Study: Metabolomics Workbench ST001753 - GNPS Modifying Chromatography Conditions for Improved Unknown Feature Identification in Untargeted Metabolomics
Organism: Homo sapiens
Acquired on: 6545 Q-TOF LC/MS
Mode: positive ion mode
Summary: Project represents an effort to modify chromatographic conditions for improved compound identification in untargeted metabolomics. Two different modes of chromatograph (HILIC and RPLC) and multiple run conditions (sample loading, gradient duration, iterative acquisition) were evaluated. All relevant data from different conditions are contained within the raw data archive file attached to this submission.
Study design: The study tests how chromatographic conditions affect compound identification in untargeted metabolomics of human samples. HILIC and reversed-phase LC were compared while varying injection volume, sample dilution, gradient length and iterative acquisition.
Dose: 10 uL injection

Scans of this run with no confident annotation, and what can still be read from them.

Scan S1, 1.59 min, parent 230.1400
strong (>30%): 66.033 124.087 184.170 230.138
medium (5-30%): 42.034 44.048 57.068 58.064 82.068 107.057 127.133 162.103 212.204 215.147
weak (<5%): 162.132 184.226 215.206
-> Ion formula C12H16N5+; adduct and structure open. Likely class: Diazines. This scan alone may not settle the call.
Assigned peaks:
  230.138 C12H16N5+ precursor
  162.103 C9H12N3+
  124.087 C6H10N3+
  66.033 C4H4N+
  58.064 C3H8N+
  44.048 C2H6N+
  42.034 C2H4N+

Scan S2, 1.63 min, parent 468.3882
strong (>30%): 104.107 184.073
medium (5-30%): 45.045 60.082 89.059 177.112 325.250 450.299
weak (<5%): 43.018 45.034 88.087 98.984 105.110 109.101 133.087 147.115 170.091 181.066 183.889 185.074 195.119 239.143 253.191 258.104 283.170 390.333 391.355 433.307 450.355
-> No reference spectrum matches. Formula: undetermined. Small ions: 104.107 C5H14NO+, 89.059 C4H9O2+, 60.082 C3H10N+. Often a marker: 104.107 (choline); isomers are possible.

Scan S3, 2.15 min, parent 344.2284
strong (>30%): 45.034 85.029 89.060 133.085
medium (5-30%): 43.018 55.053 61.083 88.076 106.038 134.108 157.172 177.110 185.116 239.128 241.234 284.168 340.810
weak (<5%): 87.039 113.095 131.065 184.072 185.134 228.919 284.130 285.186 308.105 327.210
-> Tentatively heptaethylene glycol, OCCOCCOCCOCCOCCOCCOCCO (C14H30O8, [M+NH4]+).
Assigned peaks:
  284.168 C11H26NO7+
  185.116 C10H17O3+
  134.108 C10H14+•
  133.085 C6H13O3+
  89.060 C4H9O2+
  85.029 C4H5O2+
  55.053 C4H7+
  45.034 C2H5O+
  43.018 C2H3O+
Chance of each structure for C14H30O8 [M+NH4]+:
  heptaethylene glycol, OCCOCCOCCOCCOCCOCCOCCO, p=0.58
  other, p=0.42

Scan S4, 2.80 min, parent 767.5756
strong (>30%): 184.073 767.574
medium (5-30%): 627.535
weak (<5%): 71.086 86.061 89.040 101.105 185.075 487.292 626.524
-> Best ion formula, uncertain: C44H81NO7P+. What was isolated is the M+1 isotope of that ion.

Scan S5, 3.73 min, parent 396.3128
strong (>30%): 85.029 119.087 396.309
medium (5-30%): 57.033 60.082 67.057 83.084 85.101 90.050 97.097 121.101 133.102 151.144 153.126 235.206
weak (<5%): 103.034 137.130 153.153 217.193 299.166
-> Best ion formula, uncertain: C23H42NO4+.
Assigned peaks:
  396.309 C23H42NO4+ precursor
  235.206 C16H27O+
  153.126 C10H17O+
  121.101 C9H13+
  85.101 C6H13+
  85.029 C4H5O2+
  60.082 C3H10N+
  57.033 C3H5O+

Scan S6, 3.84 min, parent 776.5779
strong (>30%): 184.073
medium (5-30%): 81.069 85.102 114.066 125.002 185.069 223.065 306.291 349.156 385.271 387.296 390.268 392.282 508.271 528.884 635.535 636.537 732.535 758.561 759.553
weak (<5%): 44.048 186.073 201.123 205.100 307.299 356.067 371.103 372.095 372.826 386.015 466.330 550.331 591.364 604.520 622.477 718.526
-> Best ion formula, uncertain: C42H83NO9P+. Likely class: Glycerophospholipids.
Assigned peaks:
  759.553 C42H80O9P+
  635.535 C36H76O6P+
  85.102 C6H13+
  81.069 C6H9+
  44.048 C2H6N+

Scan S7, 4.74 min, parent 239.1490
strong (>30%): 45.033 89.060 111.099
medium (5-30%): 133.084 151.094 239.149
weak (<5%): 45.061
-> [M+H]+ of C10H22O6; probably pentaethylene glycol, OCCOCCOCCOCCOCCO or a near isomer. Likely class: Organooxygen compounds.
Assigned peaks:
  239.149 C10H23O6+ precursor
  89.060 C4H9O2+
  45.033 C2H5O+
Chance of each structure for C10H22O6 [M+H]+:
  pentaethylene glycol, OCCOCCOCCOCCOCCO, p=0.32
  other, p=0.68

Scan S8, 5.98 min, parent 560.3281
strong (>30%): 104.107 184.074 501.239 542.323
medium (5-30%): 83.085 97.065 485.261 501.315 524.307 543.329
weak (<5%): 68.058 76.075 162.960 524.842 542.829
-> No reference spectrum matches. Formula: undetermined. Small ions: 104.107 C5H14NO+, 83.085 C6H11+. Often a marker: 104.107 (choline); isomers are possible.

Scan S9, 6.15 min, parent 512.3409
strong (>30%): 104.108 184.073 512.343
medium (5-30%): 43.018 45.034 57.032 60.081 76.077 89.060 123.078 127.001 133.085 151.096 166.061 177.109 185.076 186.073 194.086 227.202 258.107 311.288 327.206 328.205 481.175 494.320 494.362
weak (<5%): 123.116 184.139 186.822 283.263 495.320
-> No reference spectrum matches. Formula: undetermined. Small ions: 104.108 C5H14NO+, 89.060 C4H9O2+, 60.081 C3H10N+, 45.034 C2H5O+, 43.018 C2H3O+. Often a marker: 104.108 (choline), 89.060 (polyethylene glycol unit); isomers are possible.

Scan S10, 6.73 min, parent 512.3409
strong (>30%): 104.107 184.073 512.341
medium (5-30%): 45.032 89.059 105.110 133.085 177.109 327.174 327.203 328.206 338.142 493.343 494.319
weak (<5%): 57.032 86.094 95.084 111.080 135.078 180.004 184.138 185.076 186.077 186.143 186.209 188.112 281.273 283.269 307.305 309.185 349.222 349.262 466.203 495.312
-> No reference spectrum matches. Formula: undetermined. Small ions: 104.107 C5H14NO+, 89.059 C4H9O2+. Often a marker: 104.107 (choline), 89.059 (polyethylene glycol unit); isomers are possible.

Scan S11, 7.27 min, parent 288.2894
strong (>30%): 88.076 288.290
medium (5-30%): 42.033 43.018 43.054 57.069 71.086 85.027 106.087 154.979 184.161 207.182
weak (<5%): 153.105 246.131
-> Ion formula C17H38NO2+; adduct and structure open.
Assigned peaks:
  288.290 C17H38NO2+ precursor
  106.087 C4H12NO2+
  88.076 C4H10NO+
  71.086 C5H11+
  57.069 C4H9+
  43.054 C3H7+
  43.018 C2H3O+
  42.033 C2H4N+
Chance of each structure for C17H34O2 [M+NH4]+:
  FA 17:0, CCCCCCCCCCCCCCCCC(=O)O, p=0.29
  Methyl hexadecanoate, CCCCCCCCCCCCCCCC(=O)OC, p=0.16
  other, p=0.55

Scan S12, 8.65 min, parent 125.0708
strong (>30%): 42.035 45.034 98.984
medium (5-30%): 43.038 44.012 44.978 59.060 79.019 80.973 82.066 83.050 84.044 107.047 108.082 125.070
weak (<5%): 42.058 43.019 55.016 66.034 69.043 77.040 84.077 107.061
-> Likely formula C6H8N2O ([M+H]+, ion C6H9N2O+).
Assigned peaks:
  125.070 C6H9N2O+ precursor
  84.044 C4H6NO+
  83.050 C5H7O+
  82.066 C5H8N+
  79.019 C5H3O+
  66.034 C4H4N+
  59.060 C2H7N2+
  45.034 C2H5O+
  44.012 CH2NO+
  43.019 C2H3O+
  42.035 C2H4N+
Chance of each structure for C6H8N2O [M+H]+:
  4,6-dimethyl-1H-pyrimidin-2-one, Cc1cc(C)[nH]c(=O)n1, p=0.16
  2-[(Z)-1-aminoethenyliminomethyl]prop-2-enal, C=C(C=O)C=NC(=C)N, p=0.06
  other, p=0.78

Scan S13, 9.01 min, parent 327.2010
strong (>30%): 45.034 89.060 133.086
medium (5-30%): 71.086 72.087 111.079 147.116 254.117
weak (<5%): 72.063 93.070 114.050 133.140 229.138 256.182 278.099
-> [M+H]+ of C14H30O8; probably heptaethylene glycol, OCCOCCOCCOCCOCCOCCOCCO or a near isomer. Likely class: Organooxygen compounds.
Assigned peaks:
  147.116 C11H15+
  133.086 C6H13O3+
  93.070 C7H9+
  89.060 C4H9O2+
  71.086 C5H11+
  45.034 C2H5O+
Chance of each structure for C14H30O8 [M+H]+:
  heptaethylene glycol, OCCOCCOCCOCCOCCOCCOCCO, p=0.44
  other, p=0.56

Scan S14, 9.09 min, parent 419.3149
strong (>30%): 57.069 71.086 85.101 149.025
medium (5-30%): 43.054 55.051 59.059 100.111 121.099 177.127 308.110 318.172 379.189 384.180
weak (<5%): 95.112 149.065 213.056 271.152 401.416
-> Best ion formula, uncertain: C26H43O4+. This spectrum alone may not be enough to confirm it.
Assigned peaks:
  177.127 C12H17O+
  85.101 C6H13+
  71.086 C5H11+
  57.069 C4H9+
  43.054 C3H7+

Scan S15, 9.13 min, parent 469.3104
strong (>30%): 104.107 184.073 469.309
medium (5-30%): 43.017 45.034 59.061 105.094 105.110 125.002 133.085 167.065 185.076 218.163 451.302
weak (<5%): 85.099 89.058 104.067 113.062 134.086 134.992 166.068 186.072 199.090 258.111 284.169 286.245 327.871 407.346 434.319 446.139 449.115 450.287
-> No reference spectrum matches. Formula: undetermined. Small ions: 104.107 C5H14NO+, 59.061 C2H7N2+, 45.034 C2H5O+, 43.017 C2H3O+. Often a marker: 104.107 (choline); isomers are possible.
